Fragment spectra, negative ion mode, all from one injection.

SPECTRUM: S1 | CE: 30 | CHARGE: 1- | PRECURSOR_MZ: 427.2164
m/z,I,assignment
64.923,1,
67.941,1,
67.945,4,
96.960,13,HO4S-
121.029,1,C7H5O2-
121.044,1,
121.975,1,
165.018,1,
343.961,1,
416.732,1,
427.216,100,C22H35O6S- precursor
Ion formula probably C22H35O6S-. Retention 698 s.

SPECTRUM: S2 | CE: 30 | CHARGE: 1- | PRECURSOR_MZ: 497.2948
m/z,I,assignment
96.960,76,HO4S-
497.295,100,C27H45O6S- precursor
Ion formula probably C27H45O6S-. Class: Steroids and steroid derivatives. Retention 699 s.
Ranked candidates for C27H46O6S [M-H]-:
0.10 CC(C)C(CCC(C)C1CCC2C3C(O)CC4CC(=O)CCC4(C)C3CCC12C)OS(=O)(=O)O (in silico)
0.04 CC(C)CCCC(CO)C1CCC2C3CC=C4C(O)C(OS(=O)(=O)O)CCC4(C)C3CCC12C
0.86 other

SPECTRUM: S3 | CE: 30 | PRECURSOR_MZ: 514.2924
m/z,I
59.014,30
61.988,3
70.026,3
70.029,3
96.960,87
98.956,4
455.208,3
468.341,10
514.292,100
Ion C27H45O7S-, likely [M-H]- of C27H46O7S; structure open. What was isolated is the M+1 isotope of that ion. The spectrum may be mixed. Retention 701 s.

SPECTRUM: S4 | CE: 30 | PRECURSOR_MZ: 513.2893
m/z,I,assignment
57.035,6,C3H5O-
57.041,2,
68.007,3,
68.011,3,
96.960,68,HO4S-
467.337,12,
513.288,100,C27H45O7S- precursor
Ion C27H45O7S-, likely [M-H]- of C27H46O7S; structure open. Class: Steroids and steroid derivatives. A better scan would help confirm this. The spectrum may be mixed. Retention 701 s.
Ranked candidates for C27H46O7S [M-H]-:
0.12 CC(C)CCCC(C)C1CCC2C3=CC(OS(=O)(=O)O)C4(O)CC(O)CCC4(C)C3(O)CCC21C
0.08 eurysterol A sulfonic acid, CC(C)CCCC(C)C1CCC2C1(C)CCC1C23CC(O)C2(O)CC(OS(=O)(=O)O)CCC12CO3
0.03 CC(C)CC(O)CC(C)C1CCC2C3CC4OC45C(O)C(OS(=O)(=O)O)CCC5(C)C3CCC12C
0.77 other

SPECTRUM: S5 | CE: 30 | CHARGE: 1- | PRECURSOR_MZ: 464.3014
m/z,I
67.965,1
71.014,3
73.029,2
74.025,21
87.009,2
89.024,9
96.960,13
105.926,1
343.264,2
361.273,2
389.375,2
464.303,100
Not annotated. Retention 701 s.

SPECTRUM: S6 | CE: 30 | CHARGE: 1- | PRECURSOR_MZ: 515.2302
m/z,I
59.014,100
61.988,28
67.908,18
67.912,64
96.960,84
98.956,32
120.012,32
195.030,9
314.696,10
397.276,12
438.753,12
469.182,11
The ion is C28H35O9-. A better scan would help confirm this. The spectrum may be mixed. Retention 702 s.

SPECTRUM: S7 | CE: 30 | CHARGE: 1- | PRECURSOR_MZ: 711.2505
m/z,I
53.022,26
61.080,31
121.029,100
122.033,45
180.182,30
Ion formula probably C33H43O17-. A better scan would help confirm this. Retention 702 s.

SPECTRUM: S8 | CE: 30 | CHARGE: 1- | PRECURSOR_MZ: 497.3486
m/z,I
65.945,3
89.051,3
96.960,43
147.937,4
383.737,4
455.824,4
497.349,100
Ion formula probably C28H49O7-. A better scan would help confirm this. Retention 702 s.

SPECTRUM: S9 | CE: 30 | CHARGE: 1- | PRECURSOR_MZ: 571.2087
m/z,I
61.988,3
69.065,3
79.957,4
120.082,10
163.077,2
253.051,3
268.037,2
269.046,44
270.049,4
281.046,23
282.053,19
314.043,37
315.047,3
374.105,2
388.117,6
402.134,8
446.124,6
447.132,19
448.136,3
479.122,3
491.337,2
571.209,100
Ranked ion formulas (unconfirmed): C24H35N4O10S- (score 0.20, explains 94%). Retention 703 s.

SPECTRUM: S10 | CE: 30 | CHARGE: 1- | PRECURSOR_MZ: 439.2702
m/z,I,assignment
76.078,6,
131.008,6,
192.975,6,
254.131,7,
359.202,7,
393.265,68,C23H37O5-
394.268,12,
395.277,8,
421.260,7,C24H37O6-
439.270,100,C24H39O7- precursor
The ion is C24H39O7-. A better scan would help confirm this. Retention 703 s.

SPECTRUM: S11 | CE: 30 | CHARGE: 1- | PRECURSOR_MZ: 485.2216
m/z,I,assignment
53.916,5,
61.989,2,
96.960,39,HO4S-
103.111,1,
187.014,2,
296.941,1,
485.222,100,C24H37O8S- precursor
Ion C24H37O8S-, likely [M-H]- of C24H38O8S; structure open. Class: Steroids and steroid derivatives. A better scan would help confirm this. Retention 703 s.
Ranked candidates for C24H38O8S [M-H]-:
0.13 CC(CCC(=O)O)C1CCC2C3C(OS(=O)(=O)O)CC4CC(=O)CCC4(C)C3CC(O)C12C
0.04 CC(CCC(=O)O)C1CCC2C3C(O)C=C4CC(OS(=O)(=O)O)CCC4(C)C3CC(O)C12C (in silico)
0.83 other

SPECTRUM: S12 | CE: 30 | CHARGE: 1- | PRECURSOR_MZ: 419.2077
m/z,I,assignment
331.191,100,C20H27O4-
332.195,7,
419.206,23,C23H31O7- precursor
Ion C23H31O7-, likely [M-H]- of C23H32O7; structure open. Retention 704 s.

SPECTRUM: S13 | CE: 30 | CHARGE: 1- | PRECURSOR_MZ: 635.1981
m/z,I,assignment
121.029,100,C7H5O2-
165.019,5,C8H5O4-
209.045,39,C10H9O5-
225.056,5,C14H9O3-
253.072,5,C12H13O6-
313.072,17,C17H13O6-
357.062,4,
401.087,10,C20H17O9-
409.224,3,
533.165,6,C26H29O12-
635.197,37,C30H35O15- precursor
Ion C30H35O15-, likely [M-H]- of C30H36O15; structure open. Retention 704 s.

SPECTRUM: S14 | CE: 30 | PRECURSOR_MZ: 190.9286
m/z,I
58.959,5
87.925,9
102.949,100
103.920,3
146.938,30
Likely inorganic or metal-containing ion. Retention 704 s.

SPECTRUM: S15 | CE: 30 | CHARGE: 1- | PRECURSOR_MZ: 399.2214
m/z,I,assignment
96.960,22,HO4S-
399.221,100,C21H35O5S- precursor
Ion C21H35O5S-, likely [M-H]- of C21H36O5S; structure open. Retention 705 s.
Ranked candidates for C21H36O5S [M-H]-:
0.40 CC(O)C1CCC2C3CCC4CC(OS(=O)(=O)O)CCC4(C)C3CCC12C
0.12 CC(OS(=O)(=O)O)C1CCC2C3CCC4CC(O)CCC4(C)C3CCC12C
0.11 CC12CCCCC1CCC1C2CCC2(C)C(CC(O)OS(=O)(=O)O)CCC12
0.37 other

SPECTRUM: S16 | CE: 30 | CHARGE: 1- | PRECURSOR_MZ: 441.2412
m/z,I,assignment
61.988,22,
67.932,41,
94.946,5,
96.960,10,
101.024,7,C4H5O3-
115.040,5,C5H7O3-
163.213,6,
277.907,6,
379.286,6,
405.264,100,C24H37O5-
405.314,9,
406.267,9,
423.277,19,
424.278,7,
441.239,41,C24H38ClO5- precursor
Ion formula probably C24H38ClO5-. Retention 707 s.

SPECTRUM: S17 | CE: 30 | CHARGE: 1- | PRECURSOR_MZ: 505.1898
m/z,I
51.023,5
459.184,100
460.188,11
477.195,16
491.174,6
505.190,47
Neutral losses: CO to 477.195, CH2O2 to 459.184. Ranked ion formulas (unconfirmed): C27H26FN4O5- (score 0.16, explains 78%). Retention 707 s.

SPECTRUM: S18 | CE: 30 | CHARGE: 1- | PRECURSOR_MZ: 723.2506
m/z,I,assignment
67.914,14,
121.029,100,C7H5O2-
165.019,4,C8H5O4-
209.046,18,C10H9O5-
253.072,5,C12H13O6-
297.097,6,C14H17O7-
313.072,15,C17H13O6-
357.061,4,
401.087,5,C20H17O9-
621.217,3,
665.243,5,C32H41O15-
723.249,31,C34H43O17- precursor
Ion C34H43O17-, likely [M-H]- of C34H44O17; structure open. Retention 708 s.

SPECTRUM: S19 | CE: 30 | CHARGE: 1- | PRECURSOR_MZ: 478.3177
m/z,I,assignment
61.988,2,
67.899,13,
76.056,2,
88.040,40,C3H6NO2-
435.273,2,
478.319,100,C27H44NO6- precursor
Ion C27H44NO6-, likely [M-H]- of C27H45NO6; structure open. Class: Steroids and steroid derivatives. Retention 709 s.
Ranked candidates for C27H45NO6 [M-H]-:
0.28 Cholylsarcosine, CC(CCC(=O)N(C)CC(=O)O)C1CCC2C3C(O)CC4CC(O)CCC4(C)C3CC(O)C12C
0.13 Ala-CA, CC(NC(=O)CCC(C)C1CCC2C3C(O)CC4CC(O)CCC4(C)C3CC(O)C12C)C(=O)O
0.04 CNCC(=O)OC1CCC2(C)C(C1)CC(O)C1C2CC(O)C2(C)C(C(C)CCC(=O)O)CCC12
0.03 Ala-aMCA, CC(NC(=O)CCC(C)C1CCC2C3C(O)C(O)C4CC(O)CCC4(C)C3CCC12C)C(=O)O (in silico)
0.52 other

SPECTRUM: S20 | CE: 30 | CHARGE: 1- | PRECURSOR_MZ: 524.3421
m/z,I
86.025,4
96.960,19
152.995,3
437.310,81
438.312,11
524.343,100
Ranked ion formulas (unconfirmed): C29H50NO5S- (score 0.72, explains 67%). Top candidate: [M-H]- of C29H51NO5S. Under C29H50NO5S-: fragments: 437.310 C26H45O3S-, 96.960 HO4S-, 86.025 C3H4NO2-. Retention 710 s.

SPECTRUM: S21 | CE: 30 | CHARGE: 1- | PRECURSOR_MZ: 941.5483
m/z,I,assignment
71.014,8,C3H3O2-
75.009,5,C2H3O3-
85.030,12,C4H5O2-
89.024,6,C3H5O3-
101.025,8,C4H5O3-
113.024,10,C5H5O3-
205.072,6,C8H13O6-
224.883,5,
379.652,5,
688.370,5,
720.864,5,
941.547,100,C49H81O17- precursor
Ion formula probably C49H81O17-. Retention 710 s.
Ranked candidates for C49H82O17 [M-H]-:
0.10 CC1OC(OC2C(COC3OC(CO)C(O)C(O)C3O)OC(CC3CCC4(C)C(CCC5(C)C4C(O)C=C4C6CC(C)(C)CCC6(CO)C(O)CC45C)C3(C)C)C(O)C2O)C(O)C(O)C1O
0.90 other

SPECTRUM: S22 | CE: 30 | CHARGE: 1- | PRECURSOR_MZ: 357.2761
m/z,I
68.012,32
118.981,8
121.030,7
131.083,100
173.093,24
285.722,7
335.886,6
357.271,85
Not annotated. Retention 710 s.

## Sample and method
Mass spectrometer: Thermo Scientific Q Exactive Plus
MassIVE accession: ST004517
